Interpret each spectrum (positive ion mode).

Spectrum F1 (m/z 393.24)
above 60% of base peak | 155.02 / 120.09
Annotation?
Best ion formula, uncertain: C19H38O6P+. Another ion of the same compound would help confirm this. Observed at 7.2 min. Energy setting: 20.

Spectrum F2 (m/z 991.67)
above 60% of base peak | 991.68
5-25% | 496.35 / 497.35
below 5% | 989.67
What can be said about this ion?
Tentatively the lipid LPC 16:0 (C24H50NO7P, [2M+H]+). Another ion of the same compound would help confirm this. Observed at 7.4 min. Energy setting: 20.

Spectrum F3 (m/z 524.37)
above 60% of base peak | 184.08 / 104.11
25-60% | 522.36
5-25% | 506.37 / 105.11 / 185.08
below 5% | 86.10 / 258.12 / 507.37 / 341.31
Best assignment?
Best ion formula, uncertain: C26H55NO7P+. This scan alone may not settle the call. Observed at 8.2 min. Energy setting: 20.

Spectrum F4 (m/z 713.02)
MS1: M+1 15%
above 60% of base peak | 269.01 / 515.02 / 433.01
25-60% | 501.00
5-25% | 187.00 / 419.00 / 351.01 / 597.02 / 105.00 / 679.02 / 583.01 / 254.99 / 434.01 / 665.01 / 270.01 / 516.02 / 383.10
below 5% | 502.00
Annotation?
Likely multiply charged ion. Another ion of the same compound would help confirm this. Observed at 17.4 min. Energy setting: 20.

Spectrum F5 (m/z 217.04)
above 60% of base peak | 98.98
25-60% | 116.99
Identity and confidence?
Likely inorganic or metal-containing ion. This scan alone may not settle the call. Observed at 11.1 min. Energy setting: 20.

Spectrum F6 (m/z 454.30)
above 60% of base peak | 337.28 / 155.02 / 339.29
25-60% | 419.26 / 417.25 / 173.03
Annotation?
Best ion formula, uncertain: C21H45NO7P+. This scan alone may not settle the call. Observed at 28.5 min. Energy setting: 20.

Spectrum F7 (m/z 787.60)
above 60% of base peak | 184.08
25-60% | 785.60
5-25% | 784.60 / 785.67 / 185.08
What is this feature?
Ion formula C44H85NO8P+; adduct and structure open. What was isolated is the M+1 isotope of that ion. Observed at 9.3 min. Energy setting: 20.

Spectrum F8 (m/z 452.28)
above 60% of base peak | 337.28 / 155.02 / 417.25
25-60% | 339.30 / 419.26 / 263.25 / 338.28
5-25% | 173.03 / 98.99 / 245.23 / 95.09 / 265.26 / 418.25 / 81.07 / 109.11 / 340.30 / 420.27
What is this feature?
Best ion formula, uncertain: C21H43NO7P+. Another ion of the same compound would help confirm this. Observed at 7.7 min. Energy setting: 20.

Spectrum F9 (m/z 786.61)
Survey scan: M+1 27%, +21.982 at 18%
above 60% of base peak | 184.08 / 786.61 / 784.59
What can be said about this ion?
Ion formula C44H85NO8P+; adduct and structure open. This scan alone may not settle the call. Observed at 7.5 min. Energy setting: 20.

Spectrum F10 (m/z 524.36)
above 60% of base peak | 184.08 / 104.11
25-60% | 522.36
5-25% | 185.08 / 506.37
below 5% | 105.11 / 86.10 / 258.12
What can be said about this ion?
Best ion formula, uncertain: C26H53NO7P+. What was isolated is the M+2 isotope of that ion. Observed at 6.7 min. Energy setting: 20.

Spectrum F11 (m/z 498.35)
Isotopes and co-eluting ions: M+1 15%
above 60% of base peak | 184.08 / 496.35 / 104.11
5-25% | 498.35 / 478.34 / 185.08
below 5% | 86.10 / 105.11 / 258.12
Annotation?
Best ion formula, uncertain: C24H51NO7P+. What was isolated is the M+2 isotope of that ion. Observed at 7.7 min. Energy setting: 20.

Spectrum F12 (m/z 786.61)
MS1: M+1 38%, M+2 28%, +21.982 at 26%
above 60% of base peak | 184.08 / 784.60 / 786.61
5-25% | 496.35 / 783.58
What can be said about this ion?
Best ion formula, uncertain: C44H85NO8P+. This scan alone may not settle the call. Observed at 6.6 min. Energy setting: 20.

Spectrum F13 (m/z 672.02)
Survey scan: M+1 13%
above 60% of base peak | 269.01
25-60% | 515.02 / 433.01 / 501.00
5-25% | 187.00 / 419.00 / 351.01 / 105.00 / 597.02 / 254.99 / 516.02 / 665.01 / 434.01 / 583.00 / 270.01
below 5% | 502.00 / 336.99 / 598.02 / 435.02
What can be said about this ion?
Likely multiply charged ion. Another ion of the same compound would help confirm this. Observed at 17.5 min. Energy setting: 20.

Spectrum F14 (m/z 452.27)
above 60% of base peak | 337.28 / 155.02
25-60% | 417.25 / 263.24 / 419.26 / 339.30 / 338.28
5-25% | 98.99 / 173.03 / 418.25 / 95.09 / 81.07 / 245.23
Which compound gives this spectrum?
Best ion formula, uncertain: C21H43NO7P+. Another ion of the same compound would help confirm this. Observed at 7.3 min. Energy setting: 20.

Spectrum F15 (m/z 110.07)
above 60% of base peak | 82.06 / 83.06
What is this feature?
Best ion formula, uncertain: C5H8N3+. This scan alone may not settle the call. Observed at 11.8 min. Energy setting: 20.

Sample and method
Organism or sample type: Homo sapiens
Instrument: Bruker Impact II QqTOF
Preparation in this study: Serum extracted with methanol and methyl tert-butyl ether, polar phase reconstituted in acetonitrile/water; HILIC (SeQuant ZIC-pHILIC) LC-MS/MS on Bruker Impact II QqTOF, data-dependent acquisition, positive mode.
Study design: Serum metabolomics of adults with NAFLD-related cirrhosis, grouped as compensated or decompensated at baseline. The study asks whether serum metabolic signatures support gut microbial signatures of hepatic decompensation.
Sample metadata: method: HILIC; SeQuant ZIC-pHILIC Column; Bruker Impact II QqTOF; material: serum; clinical group: compensated NAFLD-related cirrhosis
Title: Cirrhosis-related metabolomics study
Accession: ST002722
